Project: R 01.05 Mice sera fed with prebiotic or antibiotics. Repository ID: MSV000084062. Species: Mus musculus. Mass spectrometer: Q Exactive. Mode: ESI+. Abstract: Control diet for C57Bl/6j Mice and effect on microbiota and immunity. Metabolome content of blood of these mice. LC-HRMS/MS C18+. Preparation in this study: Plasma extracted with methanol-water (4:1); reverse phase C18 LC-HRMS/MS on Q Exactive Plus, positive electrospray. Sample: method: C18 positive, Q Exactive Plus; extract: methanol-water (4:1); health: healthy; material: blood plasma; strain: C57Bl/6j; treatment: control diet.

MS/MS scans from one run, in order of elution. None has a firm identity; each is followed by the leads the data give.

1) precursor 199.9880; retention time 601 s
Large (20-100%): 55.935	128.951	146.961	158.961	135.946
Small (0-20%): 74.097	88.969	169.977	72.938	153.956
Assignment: Likely inorganic or metal-containing ion. Confidence 0.80.

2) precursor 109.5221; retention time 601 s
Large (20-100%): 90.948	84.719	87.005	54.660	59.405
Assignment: Likely inorganic or metal-containing ion. A better scan would help confirm this. Confidence 0.78.

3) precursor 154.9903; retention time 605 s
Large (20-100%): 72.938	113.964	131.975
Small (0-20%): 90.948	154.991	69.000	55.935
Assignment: Likely inorganic or metal-containing ion. Confidence 0.80.

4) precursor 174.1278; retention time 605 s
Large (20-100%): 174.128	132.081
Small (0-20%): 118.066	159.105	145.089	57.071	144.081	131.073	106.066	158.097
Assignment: [M+H]+ of C12H15N, probably 2,2,4-Trimethyl-1,2-dihydroquinoline, CC1=CC(C)(C)Nc2ccccc21. Class: Quinolines and derivatives. Confidence 0.87.
Annotated peaks: m/z 57.071 C4H9+; m/z 106.066 C7H8N+ loss of C5H8; m/z 118.066 C8H8N+ loss of C4H8; m/z 131.073 C9H9N+•; m/z 132.081 C9H10N+ loss of C3H6; m/z 144.081 C10H10N+ loss of C2H6; m/z 145.089 C10H11N+•; m/z 158.097 C11H12N+ loss of CH4; m/z 159.105 C11H13N+•; m/z 174.128 C12H16N+ precursor
Chance of each structure for C12H15N [M+H]+: 2,2,4-Trimethyl-1,2-dihydroquinoline, CC1=CC(C)(C)Nc2ccccc21 87%; something else 13%

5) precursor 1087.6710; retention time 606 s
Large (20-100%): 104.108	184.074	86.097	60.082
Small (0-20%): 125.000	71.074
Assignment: Likely the lipid LPC 20:4 (C28H50NO7P, [2M+H]+). Another ion of the same compound would help confirm this. Confidence 0.70.
Annotated peaks: m/z 60.082 C3H10N+; m/z 86.097 C5H12N+; m/z 104.108 C5H14NO+; m/z 125.000 C2H6O4P+; m/z 184.074 C5H15NO4P+

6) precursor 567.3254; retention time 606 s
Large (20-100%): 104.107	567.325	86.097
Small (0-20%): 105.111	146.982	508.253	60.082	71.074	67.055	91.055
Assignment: A weak lead: LPC 20:4, C28H50NO7P, [M+Na]+. The selected precursor is its M+1 isotope peak. Confidence 0.61.

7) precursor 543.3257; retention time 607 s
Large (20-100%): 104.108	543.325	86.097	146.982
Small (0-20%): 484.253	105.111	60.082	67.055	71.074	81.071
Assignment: Likely the lipid LPC 18:2 (C26H50NO7P, [M+Na]+). The selected precursor is its M+1 isotope peak. Confidence 0.76.

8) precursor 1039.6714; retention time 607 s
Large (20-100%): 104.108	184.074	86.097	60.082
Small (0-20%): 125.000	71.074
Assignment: Tentative composition C52H101N2O14P2+. Class: Glycerophospholipids. Confidence 0.80.
Annotated peaks: m/z 60.082 C3H10N+; m/z 86.097 C5H12N+; m/z 104.108 C5H14NO+; m/z 125.000 C2H6O4P+; m/z 184.074 C5H15NO4P+

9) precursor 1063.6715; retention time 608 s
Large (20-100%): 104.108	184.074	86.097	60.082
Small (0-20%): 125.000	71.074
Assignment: Small ions: 104.108 C5H14NO+, 86.097 C5H12N+, 60.082 C3H10N+. Often a marker: 104.108 (choline); isomers are possible. Formula: undetermined. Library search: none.

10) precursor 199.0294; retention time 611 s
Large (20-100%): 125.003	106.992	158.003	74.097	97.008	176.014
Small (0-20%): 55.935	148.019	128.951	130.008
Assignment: Formula: undetermined. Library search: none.

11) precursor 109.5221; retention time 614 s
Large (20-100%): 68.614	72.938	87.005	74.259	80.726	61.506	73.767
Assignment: Likely inorganic or metal-containing ion. A better scan would help confirm this. Confidence 0.78.

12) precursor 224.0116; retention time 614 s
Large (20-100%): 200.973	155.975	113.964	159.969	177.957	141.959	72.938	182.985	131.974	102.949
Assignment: Likely inorganic or metal-containing ion. Confidence 0.80.

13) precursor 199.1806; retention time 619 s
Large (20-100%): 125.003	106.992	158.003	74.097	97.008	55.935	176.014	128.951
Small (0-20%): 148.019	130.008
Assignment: Tentative composition C11H23N2O+. A better scan would help confirm this. Some main peaks are unassigned, so the spectrum may be mixed.

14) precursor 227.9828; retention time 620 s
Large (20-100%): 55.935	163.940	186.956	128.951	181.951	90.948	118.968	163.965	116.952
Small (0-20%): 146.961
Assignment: Likely inorganic or metal-containing ion. Confidence 0.80.

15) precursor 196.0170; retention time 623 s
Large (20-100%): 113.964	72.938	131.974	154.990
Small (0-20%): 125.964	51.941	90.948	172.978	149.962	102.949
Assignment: Likely inorganic or metal-containing ion. Confidence 0.80.
